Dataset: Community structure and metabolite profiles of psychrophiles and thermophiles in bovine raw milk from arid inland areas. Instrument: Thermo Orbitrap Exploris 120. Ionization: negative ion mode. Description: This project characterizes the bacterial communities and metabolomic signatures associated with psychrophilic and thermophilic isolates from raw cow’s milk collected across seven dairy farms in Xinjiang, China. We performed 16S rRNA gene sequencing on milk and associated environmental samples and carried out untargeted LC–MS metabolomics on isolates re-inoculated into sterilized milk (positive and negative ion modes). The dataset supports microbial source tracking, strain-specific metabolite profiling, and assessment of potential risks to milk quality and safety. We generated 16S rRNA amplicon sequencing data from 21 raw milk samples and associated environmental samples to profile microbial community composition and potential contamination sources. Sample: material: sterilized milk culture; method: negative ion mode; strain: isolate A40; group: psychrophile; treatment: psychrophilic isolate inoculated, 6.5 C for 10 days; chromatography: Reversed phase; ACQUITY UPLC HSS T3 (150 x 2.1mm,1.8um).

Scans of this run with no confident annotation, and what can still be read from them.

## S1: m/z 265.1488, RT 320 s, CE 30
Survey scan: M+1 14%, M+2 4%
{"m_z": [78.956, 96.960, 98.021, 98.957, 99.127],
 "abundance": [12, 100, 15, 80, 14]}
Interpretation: Ion C12H25O4S-, likely [M-H]- of C12H26O4S; structure open. Some main peaks are unassigned, so the spectrum may be mixed.

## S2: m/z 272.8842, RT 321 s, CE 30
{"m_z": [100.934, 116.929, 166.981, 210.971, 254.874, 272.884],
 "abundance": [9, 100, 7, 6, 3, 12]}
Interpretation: Reads as inorganic or metal-containing ion. Estimated probability 0.80. The spectrum may be mixed.

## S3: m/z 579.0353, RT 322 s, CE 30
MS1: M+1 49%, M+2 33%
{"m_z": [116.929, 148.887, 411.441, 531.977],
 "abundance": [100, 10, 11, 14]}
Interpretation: Reads as inorganic or metal-containing ion. Estimated probability 0.65.

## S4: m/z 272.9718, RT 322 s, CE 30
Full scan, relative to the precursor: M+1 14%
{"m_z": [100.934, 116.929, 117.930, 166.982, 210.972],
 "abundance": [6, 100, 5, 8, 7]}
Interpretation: Reads as inorganic or metal-containing ion. Estimated probability 0.80.

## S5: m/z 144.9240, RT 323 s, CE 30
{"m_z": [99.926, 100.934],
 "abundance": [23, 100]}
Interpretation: Reads as inorganic or metal-containing ion. Estimated probability 0.80.

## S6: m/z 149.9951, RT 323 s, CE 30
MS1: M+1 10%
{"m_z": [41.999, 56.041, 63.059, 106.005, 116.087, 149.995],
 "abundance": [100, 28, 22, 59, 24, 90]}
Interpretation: Precursor loses CO2 to 106.005. Composition C5N3O3-; not identified further. A better scan would help confirm this.

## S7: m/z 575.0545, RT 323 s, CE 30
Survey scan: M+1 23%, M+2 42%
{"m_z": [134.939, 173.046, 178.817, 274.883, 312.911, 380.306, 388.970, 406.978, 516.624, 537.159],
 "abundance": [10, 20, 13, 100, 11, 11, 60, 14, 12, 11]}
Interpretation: Reads as inorganic or metal-containing ion. Estimated probability 0.80.

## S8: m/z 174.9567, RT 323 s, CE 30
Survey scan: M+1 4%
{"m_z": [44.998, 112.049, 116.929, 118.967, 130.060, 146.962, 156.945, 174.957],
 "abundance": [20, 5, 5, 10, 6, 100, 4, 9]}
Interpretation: Reads as inorganic or metal-containing ion. Estimated probability 0.80.

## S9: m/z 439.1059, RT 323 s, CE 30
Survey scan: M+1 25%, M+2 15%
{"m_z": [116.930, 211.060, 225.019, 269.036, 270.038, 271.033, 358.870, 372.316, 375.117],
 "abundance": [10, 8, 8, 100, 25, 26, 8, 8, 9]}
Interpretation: Ion formula probably C23H20ClN2O5-. A better scan would help confirm this.

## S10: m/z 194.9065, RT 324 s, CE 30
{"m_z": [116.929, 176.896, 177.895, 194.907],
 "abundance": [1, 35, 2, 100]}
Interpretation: Reads as inorganic or metal-containing ion. Estimated probability 0.80.

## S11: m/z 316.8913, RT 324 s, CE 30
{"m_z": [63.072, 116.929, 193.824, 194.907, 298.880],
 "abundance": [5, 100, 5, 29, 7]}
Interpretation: Reads as inorganic or metal-containing ion. Estimated probability 0.80.

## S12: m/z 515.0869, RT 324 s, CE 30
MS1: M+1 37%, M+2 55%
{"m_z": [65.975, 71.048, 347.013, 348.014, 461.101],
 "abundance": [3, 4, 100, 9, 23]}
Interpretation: Ranked ion formulas (unconfirmed): C24H20ClN2O9-, score 0.11. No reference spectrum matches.

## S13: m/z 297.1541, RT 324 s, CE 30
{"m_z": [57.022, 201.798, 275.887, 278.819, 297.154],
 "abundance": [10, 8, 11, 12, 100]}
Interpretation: Ion formula probably C16H25O3S-. A better scan would help confirm this. The spectrum may be mixed.

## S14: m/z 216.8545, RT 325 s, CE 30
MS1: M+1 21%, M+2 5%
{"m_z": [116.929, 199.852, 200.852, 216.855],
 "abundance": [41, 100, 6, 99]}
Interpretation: Reads as inorganic or metal-containing ion. Estimated probability 0.80.

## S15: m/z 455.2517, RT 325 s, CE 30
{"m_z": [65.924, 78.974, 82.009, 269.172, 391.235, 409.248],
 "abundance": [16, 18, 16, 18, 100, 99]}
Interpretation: Precursor loses CH2O2 to 409.248, CH2O2 + H2O to 391.235. Formula: undetermined. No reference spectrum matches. The spectrum may be mixed.

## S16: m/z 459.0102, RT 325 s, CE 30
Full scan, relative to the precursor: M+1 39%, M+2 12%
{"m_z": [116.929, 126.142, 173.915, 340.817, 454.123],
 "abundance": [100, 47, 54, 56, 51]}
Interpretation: Reads as inorganic or metal-containing ion. Estimated probability 0.65.

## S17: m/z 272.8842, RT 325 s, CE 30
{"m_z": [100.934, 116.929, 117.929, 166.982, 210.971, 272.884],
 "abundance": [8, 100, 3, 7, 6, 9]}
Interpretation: Reads as inorganic or metal-containing ion. Estimated probability 0.80. The spectrum may be mixed.

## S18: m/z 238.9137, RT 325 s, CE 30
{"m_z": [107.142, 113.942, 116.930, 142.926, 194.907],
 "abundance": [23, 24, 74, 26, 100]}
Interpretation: Reads as inorganic or metal-containing ion. Estimated probability 0.65.

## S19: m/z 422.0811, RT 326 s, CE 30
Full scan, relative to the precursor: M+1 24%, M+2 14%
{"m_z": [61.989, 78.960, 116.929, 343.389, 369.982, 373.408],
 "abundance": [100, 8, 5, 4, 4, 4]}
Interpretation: Ranked ion formulas (unconfirmed): C22H17NO6P-, score 0.37. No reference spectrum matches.

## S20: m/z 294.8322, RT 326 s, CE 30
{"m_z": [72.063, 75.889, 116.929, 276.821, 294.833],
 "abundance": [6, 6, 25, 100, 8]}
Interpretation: Reads as inorganic or metal-containing ion. Estimated probability 0.65.

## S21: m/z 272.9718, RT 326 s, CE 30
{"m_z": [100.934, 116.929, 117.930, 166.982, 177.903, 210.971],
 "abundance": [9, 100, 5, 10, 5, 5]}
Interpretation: Reads as inorganic or metal-containing ion. Estimated probability 0.80.

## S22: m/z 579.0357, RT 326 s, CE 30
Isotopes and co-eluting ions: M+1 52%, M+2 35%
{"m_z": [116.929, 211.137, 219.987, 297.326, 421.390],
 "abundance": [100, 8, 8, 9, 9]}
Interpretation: Reads as inorganic or metal-containing ion. A better scan would help confirm this. Estimated probability 0.78.
